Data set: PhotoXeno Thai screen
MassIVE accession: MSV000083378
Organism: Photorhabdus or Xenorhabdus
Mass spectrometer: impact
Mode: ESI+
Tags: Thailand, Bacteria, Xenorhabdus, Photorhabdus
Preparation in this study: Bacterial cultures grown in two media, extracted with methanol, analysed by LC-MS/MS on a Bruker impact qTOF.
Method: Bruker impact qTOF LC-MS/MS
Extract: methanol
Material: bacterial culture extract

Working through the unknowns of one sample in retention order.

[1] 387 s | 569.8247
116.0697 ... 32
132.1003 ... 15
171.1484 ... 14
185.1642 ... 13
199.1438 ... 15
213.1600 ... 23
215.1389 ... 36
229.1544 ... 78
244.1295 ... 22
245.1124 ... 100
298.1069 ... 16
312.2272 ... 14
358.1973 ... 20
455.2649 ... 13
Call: By mass alone: 116.0697 C5H10NO2+.

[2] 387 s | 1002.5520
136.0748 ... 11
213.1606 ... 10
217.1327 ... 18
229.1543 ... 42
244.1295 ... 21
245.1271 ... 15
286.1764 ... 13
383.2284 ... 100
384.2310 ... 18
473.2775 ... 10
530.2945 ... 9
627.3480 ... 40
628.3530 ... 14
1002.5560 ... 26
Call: Ion C52H76N9O11+, likely [M+H]+ of C52H75N9O11; structure open. (p = 0.86).
Annotated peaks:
  1002.5560: C52H76N9O11+ (precursor)
  229.1543: C11H21N2O3+
  217.1327: C13H17N2O+
  136.0748: C8H10NO+

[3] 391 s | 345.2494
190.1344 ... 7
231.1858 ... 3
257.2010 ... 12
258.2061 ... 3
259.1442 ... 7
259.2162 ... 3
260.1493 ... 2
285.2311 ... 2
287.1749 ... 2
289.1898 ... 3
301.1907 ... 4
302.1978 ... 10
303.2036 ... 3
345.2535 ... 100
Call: Mass differences fit C4H8 to 289.1898, C2H4O2 to 285.2311. Candidate ion formulas, none certain: C21H33N2O2+, score 0.16.

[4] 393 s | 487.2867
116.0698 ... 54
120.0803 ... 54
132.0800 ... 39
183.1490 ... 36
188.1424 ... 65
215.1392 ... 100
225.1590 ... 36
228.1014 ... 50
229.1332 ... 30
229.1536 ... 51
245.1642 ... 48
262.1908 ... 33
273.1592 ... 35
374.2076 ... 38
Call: Ion formula probably C26H39N4O5+. This scan alone may not settle the call. (p = 0.73).
Annotated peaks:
  273.1592: C16H21N2O2+
  262.1908: C15H24N3O+
  245.1642: C15H21N2O+
  229.1536: C11H21N2O3+
  229.1332: C14H17N2O+
  228.1014: C14H14NO2+
  225.1590: C12H21N2O2+
  215.1392: C10H19N2O3+
  188.1424: C13H18N+
  183.1490: C10H19N2O+
  132.0800: C9H10N+
  116.0698: C5H10NO2+

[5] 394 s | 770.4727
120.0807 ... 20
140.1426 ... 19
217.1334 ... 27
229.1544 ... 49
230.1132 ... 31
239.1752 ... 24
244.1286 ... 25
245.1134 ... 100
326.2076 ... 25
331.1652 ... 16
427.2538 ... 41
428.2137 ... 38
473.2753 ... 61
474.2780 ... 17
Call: Ion C40H64N7O8+, likely [M+H]+ of C40H63N7O8; structure open. This scan alone may not settle the call. (p = 0.72).
Annotated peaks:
  229.1544: C11H21N2O3+
  217.1334: C13H17N2O+
  140.1426: C9H18N+
Possible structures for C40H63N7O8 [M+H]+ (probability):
  CC(C)CC(NC(=O)C(Cc1ccccc1)NC(=O)C1CCCN1C(=O)C1CCCN1C(=O)C(NC(=O)C(NC(=O)C(N)C(C)C)C(C)C)C(C)C)C(=O)O (in silico), p=0.11
  none of these, p=0.89

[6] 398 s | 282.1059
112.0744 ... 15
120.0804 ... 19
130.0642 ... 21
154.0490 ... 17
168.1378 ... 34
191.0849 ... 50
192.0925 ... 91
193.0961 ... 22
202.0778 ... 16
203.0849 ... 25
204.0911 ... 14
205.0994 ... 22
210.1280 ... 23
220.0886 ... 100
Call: Likely calcium adduct ion: CaC12H22N2OS+. (p = 0.64)

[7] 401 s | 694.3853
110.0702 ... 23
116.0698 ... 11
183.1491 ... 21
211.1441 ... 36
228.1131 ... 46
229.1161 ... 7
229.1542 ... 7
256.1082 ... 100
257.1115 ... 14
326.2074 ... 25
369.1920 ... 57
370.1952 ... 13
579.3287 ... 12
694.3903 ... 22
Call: By mass alone: 116.0698 C5H10NO2+.

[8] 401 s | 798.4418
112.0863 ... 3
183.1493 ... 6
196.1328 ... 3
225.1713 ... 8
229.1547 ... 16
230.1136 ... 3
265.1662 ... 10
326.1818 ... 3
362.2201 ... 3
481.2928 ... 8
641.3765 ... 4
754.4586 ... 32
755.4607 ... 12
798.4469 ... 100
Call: Mass differences fit CO2 to 754.4586.

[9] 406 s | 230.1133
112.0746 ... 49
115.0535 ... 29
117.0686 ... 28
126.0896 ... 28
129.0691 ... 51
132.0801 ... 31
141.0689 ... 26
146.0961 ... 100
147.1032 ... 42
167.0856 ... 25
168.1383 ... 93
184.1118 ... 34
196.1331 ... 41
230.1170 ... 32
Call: No confident match or formula.

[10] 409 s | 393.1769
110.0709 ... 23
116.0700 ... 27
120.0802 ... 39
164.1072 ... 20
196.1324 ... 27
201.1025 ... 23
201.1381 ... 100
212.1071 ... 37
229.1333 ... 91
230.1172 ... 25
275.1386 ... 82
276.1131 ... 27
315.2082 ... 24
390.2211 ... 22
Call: By mass alone: 116.0700 C5H10NO2+. Candidate ion formulas, none certain: C23H25N2O4+, score 0.20.

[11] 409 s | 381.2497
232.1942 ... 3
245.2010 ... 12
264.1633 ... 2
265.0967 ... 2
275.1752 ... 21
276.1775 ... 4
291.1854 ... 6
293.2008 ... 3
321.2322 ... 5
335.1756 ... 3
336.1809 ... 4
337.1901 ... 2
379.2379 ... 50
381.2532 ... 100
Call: Mass differences fit C2H4O2 to 321.2322. Candidate ion formulas, none certain: C24H33N2O2+, score 0.60. Top candidate: [M+H]+ of C24H32N2O2. If C24H33N2O2+: fragments: 337.1901 C21H25N2O2+, 321.2322 C22H29N2+, 293.2008 C20H25N2+, 291.1854 C20H23N2+, 245.2010 C16H25N2+.

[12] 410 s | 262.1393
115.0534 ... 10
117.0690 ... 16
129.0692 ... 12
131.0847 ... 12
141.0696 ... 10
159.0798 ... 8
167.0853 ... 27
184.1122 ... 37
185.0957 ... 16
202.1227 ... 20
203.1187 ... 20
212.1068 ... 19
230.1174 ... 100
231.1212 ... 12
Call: Ion formula probably C15H20NO3+. This spectrum alone may not be enough to confirm it. (p = 0.55).
Annotated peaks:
  230.1174: C14H16NO2+ (CH4O lost)
  212.1068: C14H14NO+ (CH6O2 lost)
  202.1227: C13H16NO+ (C2H4O2 lost)
  185.0957: C13H13O+ (C2H7NO2 lost)
  184.1122: C13H14N+ (C2H6O3 lost)
  167.0853: C13H11+ (C2H9NO3 lost)
  159.0798: C11H11O+
  141.0696: C11H9+
  131.0847: C10H11+
  129.0692: C10H9+
  117.0690: C9H9+
  115.0534: C9H7+

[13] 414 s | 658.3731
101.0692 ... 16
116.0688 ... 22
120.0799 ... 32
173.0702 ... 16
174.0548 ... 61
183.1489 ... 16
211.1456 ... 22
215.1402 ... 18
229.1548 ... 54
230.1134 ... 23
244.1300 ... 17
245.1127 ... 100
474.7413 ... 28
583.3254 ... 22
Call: By mass alone: 116.0688 C5H10NO2+, 101.0692 C4H9N2O+.

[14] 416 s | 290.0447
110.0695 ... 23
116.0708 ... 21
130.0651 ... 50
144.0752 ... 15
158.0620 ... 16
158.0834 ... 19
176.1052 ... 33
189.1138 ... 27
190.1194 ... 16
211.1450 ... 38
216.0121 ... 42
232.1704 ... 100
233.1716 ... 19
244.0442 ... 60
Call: Ion formula probably C14H12NO4S+. This scan alone may not settle the call. Some main peaks are unassigned, so the spectrum may be mixed.

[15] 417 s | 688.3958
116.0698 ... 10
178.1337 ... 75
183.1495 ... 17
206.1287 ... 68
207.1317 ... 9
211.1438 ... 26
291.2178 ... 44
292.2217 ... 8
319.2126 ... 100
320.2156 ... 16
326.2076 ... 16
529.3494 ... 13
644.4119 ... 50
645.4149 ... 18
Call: Mass differences fit CO2 to 644.4119. By mass alone: 116.0698 C5H10NO2+.
